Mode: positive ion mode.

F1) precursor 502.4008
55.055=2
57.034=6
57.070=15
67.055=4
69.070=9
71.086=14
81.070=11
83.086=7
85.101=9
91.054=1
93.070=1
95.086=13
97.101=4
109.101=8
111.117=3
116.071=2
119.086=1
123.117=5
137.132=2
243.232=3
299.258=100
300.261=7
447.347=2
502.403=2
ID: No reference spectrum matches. Ranked ion formulas (unconfirmed): C28H57NO4P+, score 0.20; C30H52N3O3+, score 0.12. By mass alone: 109.101 C8H13+, 95.086 C7H11+, 85.101 C6H13+, 83.086 C6H11+, 81.070 C6H9+, 71.086 C5H11+, 69.070 C5H9+, 57.070 C4H9+, 57.034 C3H5O+. Retention 390 s.

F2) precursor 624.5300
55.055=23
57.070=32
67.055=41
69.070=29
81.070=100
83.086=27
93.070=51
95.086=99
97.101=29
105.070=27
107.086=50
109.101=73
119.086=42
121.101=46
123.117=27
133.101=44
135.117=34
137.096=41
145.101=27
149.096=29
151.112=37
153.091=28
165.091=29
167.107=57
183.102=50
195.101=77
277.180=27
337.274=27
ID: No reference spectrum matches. Ranked ion formulas (unconfirmed): C41H70NO3+, score 0.21. By mass alone: 145.101 C11H13+, 123.117 C9H15+, 119.086 C9H11+, 109.101 C8H13+, 107.086 C8H11+, 105.070 C8H9+, 97.101 C7H13+, 95.086 C7H11+, 93.070 C7H9+, 83.086 C6H11+, 81.070 C6H9+, 69.070 C5H9+, 67.055 C5H7+, 57.070 C4H9+, 55.055 C4H7+. Retention 391 s.

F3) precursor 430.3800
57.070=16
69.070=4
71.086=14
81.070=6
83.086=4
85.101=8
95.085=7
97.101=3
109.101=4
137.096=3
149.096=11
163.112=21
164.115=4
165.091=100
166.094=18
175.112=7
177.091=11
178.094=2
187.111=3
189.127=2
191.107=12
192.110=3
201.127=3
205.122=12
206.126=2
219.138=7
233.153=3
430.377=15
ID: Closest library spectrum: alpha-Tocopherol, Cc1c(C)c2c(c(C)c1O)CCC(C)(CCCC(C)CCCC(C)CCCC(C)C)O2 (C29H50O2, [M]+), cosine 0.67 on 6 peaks; too weak to name it. Ranked ion formulas (unconfirmed): C27H48N3O+, score 0.12. By mass alone: 95.085 C7H11+, 85.101 C6H13+, 81.070 C6H9+, 71.086 C5H11+, 57.070 C4H9+. Retention 393 s.

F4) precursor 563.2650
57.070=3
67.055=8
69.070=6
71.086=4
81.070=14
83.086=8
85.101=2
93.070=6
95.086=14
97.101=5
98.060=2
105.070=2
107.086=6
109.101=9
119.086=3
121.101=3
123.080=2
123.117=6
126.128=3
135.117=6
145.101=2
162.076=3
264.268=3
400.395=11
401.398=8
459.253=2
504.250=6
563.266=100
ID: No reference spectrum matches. No confident formula. By mass alone: 145.101 C11H13+, 126.128 C8H16N+, 123.117 C9H15+, 119.086 C9H11+, 109.101 C8H13+, 107.086 C8H11+, 105.070 C8H9+, 97.101 C7H13+, 95.086 C7H11+, 93.070 C7H9+, 85.101 C6H13+, 83.086 C6H11+, 81.070 C6H9+, 71.086 C5H11+, 69.070 C5H9+, 67.055 C5H7+, 57.070 C4H9+. Retention 393 s.

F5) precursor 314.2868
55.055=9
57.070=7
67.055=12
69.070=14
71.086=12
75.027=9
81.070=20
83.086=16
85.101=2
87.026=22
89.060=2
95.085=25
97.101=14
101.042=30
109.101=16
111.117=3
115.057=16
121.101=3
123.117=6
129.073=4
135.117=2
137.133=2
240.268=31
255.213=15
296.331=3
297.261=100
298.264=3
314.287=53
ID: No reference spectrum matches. Ranked ion formulas (unconfirmed): C19H40NS+, score 0.56. The first would be C19H39NS as [M+H]+. Assuming C19H40NS+: fragment formulas: 297.261 C19H37S+, 255.213 C16H31S+, 240.268 C16H34N+, 123.117 C9H15+, 115.057 C6H11S+, 109.101 C8H13+, 101.042 C5H9S+, 97.101 C7H13+, 95.085 C7H11+, 87.026 C4H7S+, 83.086 C6H11+, 81.070 C6H9+, 75.027 C3H7S+, 71.086 C5H11+, 69.070 C5H9+, 67.055 C5H7+, 57.070 C4H9+, 55.055 C4H7+. Precursor loses NH3 to 297.261, C3H9N to 255.213. Retention 393 s.

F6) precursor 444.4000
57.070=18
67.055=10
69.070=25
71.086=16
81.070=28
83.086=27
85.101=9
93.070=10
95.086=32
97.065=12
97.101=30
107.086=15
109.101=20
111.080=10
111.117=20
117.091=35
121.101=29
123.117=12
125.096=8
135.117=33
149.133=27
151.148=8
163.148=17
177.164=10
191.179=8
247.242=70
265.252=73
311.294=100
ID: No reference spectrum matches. No confident formula. By mass alone: 163.148 C12H19+, 151.148 C11H19+, 149.133 C11H17+, 123.117 C9H15+, 111.117 C8H15+, 109.101 C8H13+, 107.086 C8H11+, 97.101 C7H13+, 95.086 C7H11+, 93.070 C7H9+, 85.101 C6H13+, 83.086 C6H11+, 81.070 C6H9+, 71.086 C5H11+, 69.070 C5H9+, 67.055 C5H7+, 57.070 C4H9+. Retention 394 s.

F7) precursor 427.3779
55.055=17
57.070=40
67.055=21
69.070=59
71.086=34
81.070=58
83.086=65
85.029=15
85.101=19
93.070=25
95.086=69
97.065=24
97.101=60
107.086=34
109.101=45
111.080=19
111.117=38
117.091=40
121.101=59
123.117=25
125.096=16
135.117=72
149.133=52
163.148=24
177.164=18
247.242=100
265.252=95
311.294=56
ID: Ion C26H51O4+, likely [M+H]+ of C26H50O4; structure open. Likely class: Fatty Acyls. Retention 394 s.
Annotated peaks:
- m/z 55.055 C4H7+
- m/z 57.070 C4H9+
- m/z 67.055 C5H7+
- m/z 69.070 C5H9+
- m/z 71.086 C5H11+
- m/z 81.070 C6H9+
- m/z 83.086 C6H11+
- m/z 85.029 C4H5O2+
- m/z 85.101 C6H13+
- m/z 93.070 C7H9+
- m/z 95.086 C7H11+
- m/z 97.065 C6H9O+
- m/z 97.101 C7H13+
- m/z 107.086 C8H11+
- m/z 109.101 C8H13+
- m/z 111.080 C7H11O+
- m/z 111.117 C8H15+
- m/z 117.091 C6H13O2+
- m/z 123.117 C9H15+
- m/z 125.096 C8H13O+
- m/z 149.133 C11H17+
- m/z 163.148 C12H19+
- m/z 177.164 C13H21+
- m/z 265.252 C18H33O+
- m/z 311.294 C20H39O2+

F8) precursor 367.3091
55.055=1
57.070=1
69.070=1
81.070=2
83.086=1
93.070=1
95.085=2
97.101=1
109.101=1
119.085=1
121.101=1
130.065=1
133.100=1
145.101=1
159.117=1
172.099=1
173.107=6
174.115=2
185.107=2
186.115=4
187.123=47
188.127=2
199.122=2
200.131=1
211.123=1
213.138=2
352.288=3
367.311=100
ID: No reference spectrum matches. Ranked ion formulas (unconfirmed): C25H39N2+, score 0.33. Retention 395 s.

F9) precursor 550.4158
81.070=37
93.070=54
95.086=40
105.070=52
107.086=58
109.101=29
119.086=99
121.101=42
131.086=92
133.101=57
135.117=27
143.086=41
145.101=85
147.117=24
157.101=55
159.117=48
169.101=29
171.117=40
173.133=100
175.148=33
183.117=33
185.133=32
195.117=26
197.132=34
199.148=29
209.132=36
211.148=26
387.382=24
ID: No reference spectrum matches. No confident formula. By mass alone: 173.133 C13H17+, 171.117 C13H15+, 169.101 C13H13+, 159.117 C12H15+, 157.101 C12H13+, 147.117 C11H15+, 145.101 C11H13+, 143.086 C11H11+, 131.086 C10H11+, 119.086 C9H11+, 109.101 C8H13+, 107.086 C8H11+, 105.070 C8H9+, 95.086 C7H11+, 93.070 C7H9+, 81.070 C6H9+. Retention 397 s.

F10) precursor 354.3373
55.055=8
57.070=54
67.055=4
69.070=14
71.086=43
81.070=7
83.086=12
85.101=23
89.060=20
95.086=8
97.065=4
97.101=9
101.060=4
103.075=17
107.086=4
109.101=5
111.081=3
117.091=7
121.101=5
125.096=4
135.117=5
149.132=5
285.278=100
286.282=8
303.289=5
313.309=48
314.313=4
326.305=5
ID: Ion formula probably C22H44NO2+. Another ion of the same compound would help confirm this. Retention 398 s.
Annotated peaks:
- m/z 55.055 C4H7+
- m/z 57.070 C4H9+
- m/z 67.055 C5H7+
- m/z 69.070 C5H9+
- m/z 71.086 C5H11+
- m/z 81.070 C6H9+
- m/z 83.086 C6H11+
- m/z 85.101 C6H13+
- m/z 95.086 C7H11+
- m/z 97.065 C6H9O+
- m/z 97.101 C7H13+
- m/z 103.075 C5H11O2+
- m/z 109.101 C8H13+
- m/z 117.091 C6H13O2+
- m/z 149.132 C11H17+
- m/z 285.278 C18H37O2+
- m/z 313.309 C20H41O2+
- m/z 326.305 C20H40NO2+

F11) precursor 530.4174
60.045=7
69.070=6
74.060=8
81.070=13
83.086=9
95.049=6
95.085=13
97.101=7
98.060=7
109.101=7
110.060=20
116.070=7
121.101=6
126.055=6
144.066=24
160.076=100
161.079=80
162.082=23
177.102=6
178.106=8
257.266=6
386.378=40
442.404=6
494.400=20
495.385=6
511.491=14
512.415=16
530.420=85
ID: Ion formula probably C33H56NO4+. Another ion of the same compound would help confirm this. Retention 398 s.
Annotated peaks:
- m/z 60.045 C2H6NO+
- m/z 69.070 C5H9+
- m/z 74.060 C3H8NO+
- m/z 81.070 C6H9+
- m/z 83.086 C6H11+
- m/z 95.049 C6H7O+
- m/z 95.085 C7H11+
- m/z 97.101 C7H13+
- m/z 98.060 C5H8NO+
- m/z 109.101 C8H13+
- m/z 110.060 C6H8NO+
- m/z 116.070 C5H10NO2+
- m/z 126.055 C6H8NO2+
- m/z 144.066 C6H10NO3+
- m/z 160.076 C10H10NO+
- m/z 178.106 C7H16NO4+
- m/z 386.378 C27H48N+
- m/z 442.404 C30H52NO+
- m/z 494.400 C33H52NO2+
- m/z 495.385 C33H51O3+
- m/z 530.420 C33H56NO4+ precursor

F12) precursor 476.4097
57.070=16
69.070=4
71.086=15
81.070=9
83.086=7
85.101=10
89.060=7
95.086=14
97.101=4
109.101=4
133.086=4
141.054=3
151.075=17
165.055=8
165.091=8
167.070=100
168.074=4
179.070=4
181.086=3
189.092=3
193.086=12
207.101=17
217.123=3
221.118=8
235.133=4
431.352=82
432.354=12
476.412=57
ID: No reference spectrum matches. Ranked ion formulas (unconfirmed): C30H54NO3+, score 0.73. The first would be C30H53NO3 as [M+H]+. Assuming C30H54NO3+: fragment formulas: 431.352 C28H47O3+, 221.118 C13H17O3+, 207.101 C12H15O3+, 193.086 C11H13O3+, 179.070 C10H11O3+, 167.070 C9H11O3+, 165.091 C10H13O2+, 165.055 C9H9O3+, 151.075 C9H11O2+, 95.086 C7H11+, 85.101 C6H13+, 83.086 C6H11+, 81.070 C6H9+, 71.086 C5H11+, 57.070 C4H9+. Precursor loses C2H7N to 431.352. Retention 398 s.

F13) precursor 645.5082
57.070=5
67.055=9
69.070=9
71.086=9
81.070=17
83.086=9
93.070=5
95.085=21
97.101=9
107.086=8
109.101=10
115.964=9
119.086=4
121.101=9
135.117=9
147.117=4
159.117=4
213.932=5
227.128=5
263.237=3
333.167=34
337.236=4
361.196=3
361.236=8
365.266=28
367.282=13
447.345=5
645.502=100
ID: Ion formula probably C38H70NaO6+. Another ion of the same compound would help confirm this. Retention 399 s.
Annotated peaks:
- m/z 57.070 C4H9+
- m/z 67.055 C5H7+
- m/z 69.070 C5H9+
- m/z 71.086 C5H11+
- m/z 81.070 C6H9+
- m/z 83.086 C6H11+
- m/z 93.070 C7H9+
- m/z 95.085 C7H11+
- m/z 97.101 C7H13+
- m/z 107.086 C8H11+
- m/z 109.101 C8H13+
- m/z 119.086 C9H11+
- m/z 147.117 C11H15+
- m/z 159.117 C12H15+
- m/z 227.128 C12H19O4+
- m/z 361.236 C20H34NaO4+
- m/z 645.502 C38H70NaO6+ precursor

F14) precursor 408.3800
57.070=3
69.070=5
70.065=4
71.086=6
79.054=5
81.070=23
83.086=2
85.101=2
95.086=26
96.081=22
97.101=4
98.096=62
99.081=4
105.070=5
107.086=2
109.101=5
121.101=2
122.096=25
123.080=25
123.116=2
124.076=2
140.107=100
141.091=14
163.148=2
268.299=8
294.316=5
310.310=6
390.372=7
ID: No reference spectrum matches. Ranked ion formulas (unconfirmed): C26H50NO2+, score 0.80. Assuming C26H50NO2+: assigned ions: 390.372 C26H48NO+, 310.310 C20H40NO+, 294.316 C20H40N+, 268.299 C18H38N+, 141.091 C8H13O2+, 140.107 C8H14NO+, 123.080 C8H11O+, 122.096 C8H12N+, 109.101 C8H13+, 105.070 C8H9+, 99.081 C6H11O+, 98.096 C6H12N+, 97.101 C7H13+, 96.081 C6H10N+, 95.086 C7H11+, 81.070 C6H9+, 79.054 C6H7+, 71.086 C5H11+, 70.065 C4H8N+, 69.070 C5H9+. Retention 400 s.

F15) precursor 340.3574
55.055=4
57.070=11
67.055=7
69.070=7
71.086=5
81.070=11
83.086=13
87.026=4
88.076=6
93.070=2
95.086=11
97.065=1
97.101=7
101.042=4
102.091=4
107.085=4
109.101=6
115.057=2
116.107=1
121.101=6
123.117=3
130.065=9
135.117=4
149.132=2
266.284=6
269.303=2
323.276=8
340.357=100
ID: Ion C22H46NO+, likely [M+H]+ of C22H45NO; structure open. Retention 402 s.
Structure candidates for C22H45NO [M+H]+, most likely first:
- Docosanamide, CCCCCCCCCCCCCCCCCCCCCC(N)=O 0.23
- not listed 0.77
Annotated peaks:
- m/z 55.055 C4H7+
- m/z 57.070 C4H9+
- m/z 67.055 C5H7+
- m/z 69.070 C5H9+
- m/z 71.086 C5H11+
- m/z 81.070 C6H9+
- m/z 83.086 C6H11+
- m/z 88.076 C4H10NO+
- m/z 93.070 C7H9+
- m/z 95.086 C7H11+
- m/z 97.065 C6H9O+
- m/z 97.101 C7H13+
- m/z 102.091 C5H12NO+
- m/z 107.085 C8H11+
- m/z 109.101 C8H13+
- m/z 116.107 C6H14NO+
- m/z 123.117 C9H15+
- m/z 149.132 C11H17+
- m/z 266.284 C18H36N+
- m/z 340.357 C22H46NO+ precursor

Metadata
Organism or sample type: Homo sapiens
Mass spectrometer: Q Exactive
Sample: method: C18 positive ESI, Q Exactive; clinical group: healthy; material: feces; extract: ethanol-water (9:1)
Project: Amerindians UrbanizationGradient
